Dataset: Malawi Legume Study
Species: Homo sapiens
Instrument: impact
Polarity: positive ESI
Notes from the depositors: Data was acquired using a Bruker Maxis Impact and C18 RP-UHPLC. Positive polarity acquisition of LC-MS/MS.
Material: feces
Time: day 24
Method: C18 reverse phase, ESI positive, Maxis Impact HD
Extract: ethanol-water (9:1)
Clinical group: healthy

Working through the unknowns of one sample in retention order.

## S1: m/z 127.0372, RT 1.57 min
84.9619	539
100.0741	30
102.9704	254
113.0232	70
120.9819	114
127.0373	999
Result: Reads as inorganic or metal-containing ion.

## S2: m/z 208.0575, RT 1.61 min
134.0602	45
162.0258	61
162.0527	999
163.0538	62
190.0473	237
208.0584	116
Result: Best ion formula, uncertain: C10H10NO4+. This scan alone may not settle the call.

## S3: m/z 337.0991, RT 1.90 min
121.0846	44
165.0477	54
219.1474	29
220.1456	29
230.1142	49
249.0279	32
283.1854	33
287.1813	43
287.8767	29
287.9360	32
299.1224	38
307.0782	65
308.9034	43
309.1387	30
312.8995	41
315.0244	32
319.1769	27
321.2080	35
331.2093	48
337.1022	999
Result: Composition C18H18NaO5+; not identified further. Another ion of the same compound would help confirm this.

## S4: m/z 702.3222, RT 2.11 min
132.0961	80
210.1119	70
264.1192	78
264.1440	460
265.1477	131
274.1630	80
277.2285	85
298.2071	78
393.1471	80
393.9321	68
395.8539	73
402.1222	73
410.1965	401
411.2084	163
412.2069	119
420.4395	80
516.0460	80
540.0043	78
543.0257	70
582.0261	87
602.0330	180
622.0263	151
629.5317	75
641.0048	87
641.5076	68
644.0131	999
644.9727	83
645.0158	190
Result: Best ion formula, uncertain: C40H48NO10+. Another ion of the same compound would help confirm this. Some main peaks are unassigned, so the spectrum may be mixed.

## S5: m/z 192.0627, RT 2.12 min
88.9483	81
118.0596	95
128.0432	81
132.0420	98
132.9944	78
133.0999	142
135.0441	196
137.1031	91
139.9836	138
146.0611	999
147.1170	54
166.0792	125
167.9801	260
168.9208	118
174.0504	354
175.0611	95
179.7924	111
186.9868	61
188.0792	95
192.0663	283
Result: Composition C10H10NO3+; not identified further. This scan alone may not settle the call.

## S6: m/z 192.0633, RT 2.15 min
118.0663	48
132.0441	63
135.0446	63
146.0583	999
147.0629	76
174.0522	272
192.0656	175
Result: Likely (2-oxo-2,3-dihydro-1H-indol-3-yl)acetic acid, O=C(O)CC1C(O)=Nc2ccccc21 (C10H9NO3, [M+H]+). Likely class: Indoles and derivatives.
Annotated peaks: 192.0656 C10H10NO3+ precursor | 146.0583 C9H8NO+ | 135.0446 C8H7O2+ | 132.0441 C8H6NO+ (piece *C1C(O)=Nc2ccccc21) | 118.0663 C8H8N+
Ranked candidates for C10H9NO3 [M+H]+: 78% (2-oxo-2,3-dihydro-1H-indol-3-yl)acetic acid, O=C(O)CC1C(O)=Nc2ccccc21 | 3% 4-hydroxy-1,2-dihydroquinoline-2-carboxylic acid, O=C(O)C1C=C(O)c2ccccc2N1 | 19% other

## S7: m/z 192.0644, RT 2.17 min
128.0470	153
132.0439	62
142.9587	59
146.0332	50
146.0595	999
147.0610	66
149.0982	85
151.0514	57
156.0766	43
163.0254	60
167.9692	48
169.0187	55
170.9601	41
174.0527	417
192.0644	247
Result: [M+H]+ of C10H9NO3; best candidate, uncertain: (2-oxo-2,3-dihydro-1H-indol-3-yl)acetic acid, O=C(O)CC1C(O)=Nc2ccccc21. This scan alone may not settle the call.
Annotated peaks: 192.0644 C10H10NO3+ precursor | 146.0595 C9H8NO+ | 132.0439 C8H6NO+
Ranked candidates for C10H9NO3 [M+H]+: 57% (2-oxo-2,3-dihydro-1H-indol-3-yl)acetic acid, O=C(O)CC1C(O)=Nc2ccccc21 | 4% 5-hydroxyindole-3-acetic acid, O=C(O)Cc1c[nH]c2ccc(O)cc12 | 39% other

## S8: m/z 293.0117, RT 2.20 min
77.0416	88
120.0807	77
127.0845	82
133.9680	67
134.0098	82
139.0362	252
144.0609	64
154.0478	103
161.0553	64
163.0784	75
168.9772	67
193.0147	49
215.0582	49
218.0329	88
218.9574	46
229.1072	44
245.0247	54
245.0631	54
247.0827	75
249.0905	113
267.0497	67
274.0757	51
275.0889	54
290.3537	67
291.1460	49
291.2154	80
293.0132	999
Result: Best ion formula, uncertain: C9H10N4NaO2S2+. This scan alone may not settle the call.

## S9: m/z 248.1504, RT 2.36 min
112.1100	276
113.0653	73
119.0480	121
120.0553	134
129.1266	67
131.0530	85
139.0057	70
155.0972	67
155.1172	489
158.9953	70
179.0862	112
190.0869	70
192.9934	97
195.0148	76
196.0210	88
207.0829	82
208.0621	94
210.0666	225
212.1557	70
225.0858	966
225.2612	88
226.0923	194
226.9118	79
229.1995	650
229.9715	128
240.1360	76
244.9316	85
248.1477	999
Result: Best ion formula, uncertain: C11H22NO5+. This scan alone may not settle the call. Some main peaks are unassigned, so the spectrum may be mixed.

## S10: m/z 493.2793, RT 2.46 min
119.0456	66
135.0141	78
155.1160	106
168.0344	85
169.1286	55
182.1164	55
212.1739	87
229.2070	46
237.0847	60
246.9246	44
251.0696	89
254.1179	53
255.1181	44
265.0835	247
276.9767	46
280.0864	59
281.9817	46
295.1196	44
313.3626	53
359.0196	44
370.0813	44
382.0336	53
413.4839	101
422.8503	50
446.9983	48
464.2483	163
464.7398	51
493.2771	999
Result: Composition C28H37N4O4+; not identified further. This scan alone may not settle the call.

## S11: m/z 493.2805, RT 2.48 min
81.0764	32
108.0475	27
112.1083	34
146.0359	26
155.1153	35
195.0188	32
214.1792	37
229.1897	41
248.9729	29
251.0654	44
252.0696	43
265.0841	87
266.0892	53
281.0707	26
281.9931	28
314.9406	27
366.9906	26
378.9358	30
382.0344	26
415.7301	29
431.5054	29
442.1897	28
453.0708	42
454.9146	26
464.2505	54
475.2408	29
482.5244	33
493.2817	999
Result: Composition C28H37N4O4+; not identified further. This scan alone may not settle the call.

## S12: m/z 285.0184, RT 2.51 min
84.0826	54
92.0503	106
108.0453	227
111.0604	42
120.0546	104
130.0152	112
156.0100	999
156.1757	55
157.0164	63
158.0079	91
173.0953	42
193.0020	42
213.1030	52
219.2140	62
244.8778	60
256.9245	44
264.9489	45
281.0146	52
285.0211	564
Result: Likely Sulfachloropyridazine, Nc1ccc(S(=O)(=O)Nc2ccc(Cl)nn2)cc1 (C10H9ClN4O2S, [M+H]+).
Annotated peaks: 285.0211 C10H10ClN4O2S+ precursor | 130.0152 C4H5ClN3+ (piece *Nc1ccc(Cl)nn1) | 120.0546 C6H6N3+ | 108.0453 C6H6NO+ | 92.0503 C6H6N+ (piece *c1ccc(N)cc1)
Ranked candidates for C10H9ClN4O2S [M+H]+: 75% Sulfachloropyridazine, Nc1ccc(S(=O)(=O)Nc2ccc(Cl)nn2)cc1 | 5% Sulfaclozine, Nc1ccc(S(=O)(=O)Nc2cncc(Cl)n2)cc1 | 20% other

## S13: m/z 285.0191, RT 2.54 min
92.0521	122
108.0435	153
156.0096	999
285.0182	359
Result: Likely Sulfachloropyridazine, Nc1ccc(S(=O)(=O)Nc2ccc(Cl)nn2)cc1 (C10H9ClN4O2S, [M+H]+).
Annotated peaks: 285.0182 C10H10ClN4O2S+ precursor | 108.0435 C6H6NO+
Ranked candidates for C10H9ClN4O2S [M+H]+: 87% Sulfachloropyridazine, Nc1ccc(S(=O)(=O)Nc2ccc(Cl)nn2)cc1 | 4% Sulfaclozine, Nc1ccc(S(=O)(=O)Nc2cncc(Cl)n2)cc1 | 9% other

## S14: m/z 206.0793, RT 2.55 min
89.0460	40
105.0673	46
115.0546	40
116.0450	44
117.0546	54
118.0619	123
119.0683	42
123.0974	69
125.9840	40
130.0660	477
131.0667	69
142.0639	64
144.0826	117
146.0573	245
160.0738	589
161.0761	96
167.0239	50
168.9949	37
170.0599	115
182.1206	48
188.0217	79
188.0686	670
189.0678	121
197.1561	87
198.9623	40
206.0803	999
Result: Composition C11H12NO3+; not identified further. This scan alone may not settle the call.

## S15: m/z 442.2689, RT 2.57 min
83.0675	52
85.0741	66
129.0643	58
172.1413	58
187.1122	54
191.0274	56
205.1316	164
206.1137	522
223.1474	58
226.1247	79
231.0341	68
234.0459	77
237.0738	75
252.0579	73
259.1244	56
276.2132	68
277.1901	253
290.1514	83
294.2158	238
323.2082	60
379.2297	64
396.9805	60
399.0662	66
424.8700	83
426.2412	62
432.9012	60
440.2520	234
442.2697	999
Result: Best ion formula, uncertain: C25H36N3O4+. This scan alone may not settle the call.
Annotated peaks: 442.2697 C25H36N3O4+ precursor | 426.2412 C24H32N3O4+ | 294.2158 C16H28N3O2+ | 290.1514 C15H20N3O3+ | 277.1901 C16H25N2O2+ | 226.1247 C15H16NO+ | 223.1474 C17H19+ | 206.1137 C7H16N3O4+ | 187.1122 C13H15O+ | 129.0643 C5H9N2O2+

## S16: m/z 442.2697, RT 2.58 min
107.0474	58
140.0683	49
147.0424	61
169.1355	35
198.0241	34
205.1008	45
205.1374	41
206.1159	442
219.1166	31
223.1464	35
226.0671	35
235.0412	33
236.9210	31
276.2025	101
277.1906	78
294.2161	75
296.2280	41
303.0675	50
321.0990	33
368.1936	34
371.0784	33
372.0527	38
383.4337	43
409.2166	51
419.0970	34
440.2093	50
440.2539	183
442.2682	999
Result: Best ion formula, uncertain: C25H36N3O4+. This scan alone may not settle the call.
Annotated peaks: 442.2682 C25H36N3O4+ precursor | 368.1936 C21H26N3O3+ | 294.2161 C16H28N3O2+ | 277.1906 C16H25N2O2+ | 219.1166 C17H15+ | 205.1008 C16H13+ | 169.1355 C9H17N2O+

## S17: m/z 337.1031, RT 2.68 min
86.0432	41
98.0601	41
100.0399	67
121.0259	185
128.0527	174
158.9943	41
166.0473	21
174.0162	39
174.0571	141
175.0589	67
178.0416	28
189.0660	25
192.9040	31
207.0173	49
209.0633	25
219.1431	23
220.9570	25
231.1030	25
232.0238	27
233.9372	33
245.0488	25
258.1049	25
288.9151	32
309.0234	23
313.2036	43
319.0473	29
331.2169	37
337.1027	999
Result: Composition C18H18NaO5+; not identified further. Another ion of the same compound would help confirm this.

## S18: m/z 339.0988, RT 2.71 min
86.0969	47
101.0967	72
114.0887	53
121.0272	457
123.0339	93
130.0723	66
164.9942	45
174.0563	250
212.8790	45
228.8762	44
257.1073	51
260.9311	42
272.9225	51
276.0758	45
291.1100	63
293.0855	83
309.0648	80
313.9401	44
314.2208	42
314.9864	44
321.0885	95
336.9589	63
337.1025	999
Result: Composition C15H19N2O5S+; not identified further. This scan alone may not settle the call.

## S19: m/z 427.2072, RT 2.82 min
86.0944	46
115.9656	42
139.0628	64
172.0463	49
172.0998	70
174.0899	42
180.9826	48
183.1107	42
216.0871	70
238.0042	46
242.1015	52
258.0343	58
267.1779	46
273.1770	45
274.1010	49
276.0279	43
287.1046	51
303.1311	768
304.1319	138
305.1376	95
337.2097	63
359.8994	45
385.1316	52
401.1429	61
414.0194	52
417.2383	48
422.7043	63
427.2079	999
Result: Formula: undetermined. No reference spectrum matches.
